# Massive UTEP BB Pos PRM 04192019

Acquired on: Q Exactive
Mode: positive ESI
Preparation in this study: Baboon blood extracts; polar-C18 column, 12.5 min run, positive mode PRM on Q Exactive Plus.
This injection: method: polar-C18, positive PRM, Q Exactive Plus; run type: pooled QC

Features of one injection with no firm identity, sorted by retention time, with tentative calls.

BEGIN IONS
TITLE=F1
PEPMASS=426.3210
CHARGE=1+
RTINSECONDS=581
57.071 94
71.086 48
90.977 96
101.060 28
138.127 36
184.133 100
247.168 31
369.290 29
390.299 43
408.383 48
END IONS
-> Tentative composition C24H44NO5+. Confidence 0.50.
Assigned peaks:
  390.299: C24H40NO3+
  184.133: C10H18NO2+
  138.127: C9H16N+
  101.060: C5H9O2+
  71.086: C5H11+
  57.071: C4H9+

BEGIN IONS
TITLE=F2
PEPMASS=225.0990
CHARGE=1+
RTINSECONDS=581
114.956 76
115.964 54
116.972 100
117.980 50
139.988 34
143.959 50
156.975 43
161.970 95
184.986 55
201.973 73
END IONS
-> Likely inorganic or metal-containing ion. This scan alone may not settle the call. Confidence 0.78.

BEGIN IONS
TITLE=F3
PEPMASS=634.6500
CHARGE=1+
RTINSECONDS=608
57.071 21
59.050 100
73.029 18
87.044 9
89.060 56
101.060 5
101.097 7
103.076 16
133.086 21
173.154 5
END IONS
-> By mass alone: 89.060 C4H9O2+, 87.044 C4H7O2+, 73.029 C3H5O2+, 59.050 C3H7O+, 57.071 C4H9+. Often a marker: 89.060 (polyethylene glycol unit); isomers are possible.
